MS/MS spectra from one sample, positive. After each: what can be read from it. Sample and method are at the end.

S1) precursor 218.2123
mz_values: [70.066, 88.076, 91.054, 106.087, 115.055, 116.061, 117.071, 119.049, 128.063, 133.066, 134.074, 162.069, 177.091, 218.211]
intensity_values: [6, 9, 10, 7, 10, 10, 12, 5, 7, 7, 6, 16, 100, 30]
Best ion formula, uncertain: C12H28NO2+. Some main peaks are unassigned, so the spectrum may be mixed.

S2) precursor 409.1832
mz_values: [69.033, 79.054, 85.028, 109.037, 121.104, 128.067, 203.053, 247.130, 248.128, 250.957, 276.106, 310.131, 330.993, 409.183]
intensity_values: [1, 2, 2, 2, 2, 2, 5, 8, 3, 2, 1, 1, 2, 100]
Best ion formula, uncertain: C19H30NaO8+.

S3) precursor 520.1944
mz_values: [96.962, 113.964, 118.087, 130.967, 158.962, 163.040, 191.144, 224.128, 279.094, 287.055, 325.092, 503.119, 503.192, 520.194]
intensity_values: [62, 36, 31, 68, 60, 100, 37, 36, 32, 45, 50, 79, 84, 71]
Small ions: 118.087 C5H12NO2+.

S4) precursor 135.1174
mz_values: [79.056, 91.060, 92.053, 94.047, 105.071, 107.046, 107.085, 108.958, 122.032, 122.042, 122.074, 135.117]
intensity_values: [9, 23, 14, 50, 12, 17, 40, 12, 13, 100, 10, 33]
Best ion formula, uncertain: C10H15+. Possibly formed in the source. Some main peaks are unassigned, so the spectrum may be mixed.

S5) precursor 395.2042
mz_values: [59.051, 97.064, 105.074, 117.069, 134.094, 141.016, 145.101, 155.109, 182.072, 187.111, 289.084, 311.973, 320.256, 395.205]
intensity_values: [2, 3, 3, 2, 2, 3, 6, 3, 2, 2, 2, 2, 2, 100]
Ion formula C19H32NaO7+; adduct and structure open. Another ion of the same compound would help confirm this.

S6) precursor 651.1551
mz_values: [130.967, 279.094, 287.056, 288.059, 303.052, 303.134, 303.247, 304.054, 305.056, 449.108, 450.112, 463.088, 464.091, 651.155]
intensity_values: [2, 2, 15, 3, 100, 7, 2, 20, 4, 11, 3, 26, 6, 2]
Best ion formula, uncertain: C29H31O17+.
Annotated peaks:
- 651.155: C29H31O17+ (precursor)
- 463.088: C21H19O12+
- 449.108: C21H21O11+
- 303.052: C15H11O7+
- 287.056: C15H11O6+

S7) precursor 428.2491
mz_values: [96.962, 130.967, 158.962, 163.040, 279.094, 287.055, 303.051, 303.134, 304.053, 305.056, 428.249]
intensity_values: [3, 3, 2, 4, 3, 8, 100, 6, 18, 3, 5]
Ion formula C18H38NO10+; adduct and structure open. A better scan would help confirm this. Some main peaks are unassigned, so the spectrum may be mixed.

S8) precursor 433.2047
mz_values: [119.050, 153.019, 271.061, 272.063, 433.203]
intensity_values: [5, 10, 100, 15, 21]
Ion formula C18H34NaO10+; adduct and structure open. Another ion of the same compound would help confirm this.

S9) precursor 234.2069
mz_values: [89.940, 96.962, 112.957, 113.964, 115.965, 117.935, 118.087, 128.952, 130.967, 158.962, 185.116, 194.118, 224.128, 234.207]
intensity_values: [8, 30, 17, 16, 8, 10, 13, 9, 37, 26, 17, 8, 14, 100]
Ion formula C12H28NO3+; adduct and structure open. A better scan would help confirm this. Some main peaks are unassigned, so the spectrum may be mixed.

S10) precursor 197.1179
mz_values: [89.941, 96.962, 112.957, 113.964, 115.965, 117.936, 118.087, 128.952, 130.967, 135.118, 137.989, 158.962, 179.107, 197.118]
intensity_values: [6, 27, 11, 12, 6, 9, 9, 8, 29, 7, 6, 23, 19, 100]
Best ion formula, uncertain: C11H17O3+.

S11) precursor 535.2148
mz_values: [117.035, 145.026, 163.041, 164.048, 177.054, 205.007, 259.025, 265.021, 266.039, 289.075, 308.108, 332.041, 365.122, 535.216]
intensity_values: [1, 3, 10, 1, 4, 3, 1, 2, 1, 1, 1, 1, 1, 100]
Unassigned.

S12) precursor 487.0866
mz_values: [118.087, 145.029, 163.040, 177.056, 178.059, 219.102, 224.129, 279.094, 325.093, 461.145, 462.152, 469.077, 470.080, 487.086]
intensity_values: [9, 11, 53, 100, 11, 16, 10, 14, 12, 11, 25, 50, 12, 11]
Neutral losses: H2O to 469.077. Small ions: 118.087 C5H12NO2+.

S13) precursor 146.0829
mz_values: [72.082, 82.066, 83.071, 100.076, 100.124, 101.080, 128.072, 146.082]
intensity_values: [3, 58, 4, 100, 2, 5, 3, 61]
Neutral losses: CH2O2 + H2O to 82.066. Small ions: 82.066 C5H8N+.

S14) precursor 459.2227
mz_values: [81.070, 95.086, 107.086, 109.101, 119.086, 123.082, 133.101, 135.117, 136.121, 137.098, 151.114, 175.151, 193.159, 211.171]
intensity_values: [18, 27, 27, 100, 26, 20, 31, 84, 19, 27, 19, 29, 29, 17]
Tentatively CC1=CC(=O)CC(C)(C)C1CCC(C)OC1OC(COC(=O)CC(=O)O)C(O)C(O)C1O or a related isomer (C22H34O10, [M+H]+). Likely class: Fatty Acyls.
Annotated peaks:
- 211.171: C13H23O2+
- 193.159: C13H21O+
- 137.098: C9H13O+
- 135.117: C10H15+
- 123.082: C8H11O+
- 119.086: C9H11+
- 109.101: C8H13+
- 107.086: C8H11+
- 95.086: C7H11+
- 81.070: C6H9+
Candidates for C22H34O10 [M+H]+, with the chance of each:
- CC1=CC(=O)CC(C)(C)C1CCC(C)OC1OC(COC(=O)CC(=O)O)C(O)C(O)C1O (0.38)
- none of these (0.62)

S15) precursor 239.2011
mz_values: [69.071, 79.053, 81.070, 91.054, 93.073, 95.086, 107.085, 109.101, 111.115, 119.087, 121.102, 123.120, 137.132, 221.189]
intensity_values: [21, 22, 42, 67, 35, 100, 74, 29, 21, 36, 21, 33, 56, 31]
Ion formula C15H27O2+; adduct and structure open.

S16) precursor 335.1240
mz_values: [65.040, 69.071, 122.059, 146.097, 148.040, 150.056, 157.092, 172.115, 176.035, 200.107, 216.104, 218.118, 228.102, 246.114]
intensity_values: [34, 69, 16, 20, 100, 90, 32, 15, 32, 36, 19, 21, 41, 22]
Candidate ion formulas, none certain: C16H19N2O6+ (91% of fragment height). Top candidate: [M+H]+ of C16H18N2O6. Under C16H19N2O6+: main product ions: 246.114 C14H16NO3+, 228.102 C14H14NO2+, 218.118 C13H16NO2+, 216.104 C13H14NO2+, 200.107 C13H14NO+, 176.035 C9H6NO3+, 150.056 C8H8NO2+, 148.040 C8H6NO2+, 146.097 C10H12N+, 69.071 C5H9+, 65.040 C5H5+.

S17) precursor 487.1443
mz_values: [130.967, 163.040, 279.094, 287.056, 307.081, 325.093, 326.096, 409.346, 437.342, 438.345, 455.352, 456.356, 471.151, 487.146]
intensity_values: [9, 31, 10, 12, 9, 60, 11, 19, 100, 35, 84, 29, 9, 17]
Ion formula C21H27O13+; adduct and structure open. A better scan would help confirm this. Some main peaks are unassigned, so the spectrum may be mixed.

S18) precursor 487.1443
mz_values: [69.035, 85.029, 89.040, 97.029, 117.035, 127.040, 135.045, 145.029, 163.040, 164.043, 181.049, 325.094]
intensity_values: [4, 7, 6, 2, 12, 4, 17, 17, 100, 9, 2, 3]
Tentatively 6-Caffeoylsucrose, O=C(C=Cc1ccc(O)c(O)c1)OCC1OC(OC2(CO)OC(CO)C(O)C2O)C(O)C(O)C1O or a related isomer (C21H28O14, [M+H-H2O]+).
Annotated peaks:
- 163.040: C9H7O3+
- 145.029: C9H5O2+
- 135.045: C8H7O2+
- 127.040: C6H7O3+
- 117.035: C8H5O+
- 89.040: C7H5+
- 85.029: C4H5O2+
- 69.035: C4H5O+

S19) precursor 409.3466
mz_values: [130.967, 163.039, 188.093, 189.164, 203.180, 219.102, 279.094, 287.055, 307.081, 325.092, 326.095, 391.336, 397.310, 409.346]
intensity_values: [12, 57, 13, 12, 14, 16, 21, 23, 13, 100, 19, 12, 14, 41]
Ion formula C29H45O+; adduct and structure open. A better scan would help confirm this. Some main peaks are unassigned, so the spectrum may be mixed.

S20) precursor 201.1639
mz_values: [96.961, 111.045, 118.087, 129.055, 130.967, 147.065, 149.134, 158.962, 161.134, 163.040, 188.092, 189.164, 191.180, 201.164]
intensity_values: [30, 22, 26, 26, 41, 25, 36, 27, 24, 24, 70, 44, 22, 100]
Best ion formula, uncertain: C15H21+. Some main peaks are unassigned, so the spectrum may be mixed.

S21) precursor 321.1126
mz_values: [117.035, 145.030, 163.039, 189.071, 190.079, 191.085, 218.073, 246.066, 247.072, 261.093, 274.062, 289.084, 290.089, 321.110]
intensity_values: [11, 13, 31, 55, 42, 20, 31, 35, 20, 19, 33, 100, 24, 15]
Best ion formula, uncertain: C20H17O4+.

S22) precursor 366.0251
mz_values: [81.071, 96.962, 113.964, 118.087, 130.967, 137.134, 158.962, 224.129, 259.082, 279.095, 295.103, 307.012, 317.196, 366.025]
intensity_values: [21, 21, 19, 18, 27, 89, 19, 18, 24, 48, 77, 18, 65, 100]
Reads as inorganic or metal-containing ion. A better scan would help confirm this.

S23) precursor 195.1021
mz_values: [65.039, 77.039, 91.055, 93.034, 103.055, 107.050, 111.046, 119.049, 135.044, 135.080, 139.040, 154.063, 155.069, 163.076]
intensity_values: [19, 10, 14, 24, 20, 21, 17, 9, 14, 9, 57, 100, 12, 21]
Ion formula C11H15O3+; adduct and structure open.
Annotated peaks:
- 163.076: C10H11O2+
- 154.063: C8H10O3+•
- 139.040: C7H7O3+
- 135.080: C9H11O+
- 135.044: C8H7O2+
- 119.049: C8H7O+
- 111.046: C6H7O2+
- 107.050: C7H7O+
- 103.055: C8H7+
- 93.034: C6H5O+
- 91.055: C7H7+
- 77.039: C6H5+
- 65.039: C5H5+

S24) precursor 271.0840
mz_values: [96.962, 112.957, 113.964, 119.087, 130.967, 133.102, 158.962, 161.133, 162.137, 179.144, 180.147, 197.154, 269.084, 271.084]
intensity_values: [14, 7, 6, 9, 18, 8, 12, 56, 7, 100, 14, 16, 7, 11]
Small ions: 133.102 C10H13+, 119.087 C9H11+.

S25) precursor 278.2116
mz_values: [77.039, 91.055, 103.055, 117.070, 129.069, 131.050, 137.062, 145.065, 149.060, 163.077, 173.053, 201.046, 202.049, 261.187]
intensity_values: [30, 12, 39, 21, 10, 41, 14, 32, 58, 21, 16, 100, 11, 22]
Best ion formula, uncertain: C17H28NO2+.
Annotated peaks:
- 261.187: C17H25O2+
- 163.077: C10H11O2+
- 149.060: C9H9O2+
- 145.065: C10H9O+
- 137.062: C8H9O2+
- 131.050: C9H7O+
- 117.070: C9H9+
- 103.055: C8H7+
- 91.055: C7H7+
- 77.039: C6H5+

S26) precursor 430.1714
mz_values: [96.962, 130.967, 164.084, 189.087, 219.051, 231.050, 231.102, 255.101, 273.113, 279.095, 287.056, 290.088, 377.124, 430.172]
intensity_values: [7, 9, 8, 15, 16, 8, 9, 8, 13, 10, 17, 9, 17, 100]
Ion formula C19H28NO10+; adduct and structure open. A better scan would help confirm this.
Annotated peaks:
- 430.172: C19H28NO10+ (precursor)
- 377.124: C19H21O8+
- 290.088: C11H16NO8+
- 273.113: C16H17O4+
- 255.101: C16H15O3+
- 231.102: C14H15O3+
- 231.050: C9H11O7+
- 219.051: C8H11O7+
- 164.084: C10H12O2+•

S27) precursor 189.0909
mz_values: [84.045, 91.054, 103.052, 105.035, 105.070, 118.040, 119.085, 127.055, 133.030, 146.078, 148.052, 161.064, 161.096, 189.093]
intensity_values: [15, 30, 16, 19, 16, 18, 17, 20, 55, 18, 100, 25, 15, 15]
Best ion formula, uncertain: C12H13O2+. This spectrum alone may not be enough to confirm it.
Annotated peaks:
- 189.093: C12H13O2+ (precursor)
- 148.052: C9H8O2+•
- 133.030: C8H5O2+
- 127.055: C10H7+
- 119.085: C9H11+
- 105.070: C8H9+
- 105.035: C7H5O+
- 91.054: C7H7+
Candidates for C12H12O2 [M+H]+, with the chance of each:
- 7-methoxy-5-prop-2-enyl-1-benzofuran, C=CCc1cc(OC)c2occc2c1 (0.14)
- 7-methoxy-3-prop-2-enyl-1-benzofuran, C=CCc1coc2c(OC)cccc12 (0.03)
- none of these (0.83)

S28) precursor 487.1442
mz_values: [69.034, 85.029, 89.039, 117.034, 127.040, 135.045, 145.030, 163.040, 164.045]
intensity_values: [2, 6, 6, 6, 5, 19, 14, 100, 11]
Tentatively 6-Caffeoylsucrose, O=C(C=Cc1ccc(O)c(O)c1)OCC1OC(OC2(CO)OC(CO)C(O)C2O)C(O)C(O)C1O or a related isomer (C21H28O14, [M+H-H2O]+).
Annotated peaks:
- 163.040: C9H7O3+
- 145.030: C9H5O2+
- 135.045: C8H7O2+
- 127.040: C6H7O3+
- 117.034: C8H5O+
- 89.039: C7H5+
- 85.029: C4H5O2+

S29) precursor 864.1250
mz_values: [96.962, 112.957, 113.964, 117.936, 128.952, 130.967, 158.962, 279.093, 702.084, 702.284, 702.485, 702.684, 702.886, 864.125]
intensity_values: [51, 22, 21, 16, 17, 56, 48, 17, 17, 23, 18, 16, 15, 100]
Unknown.
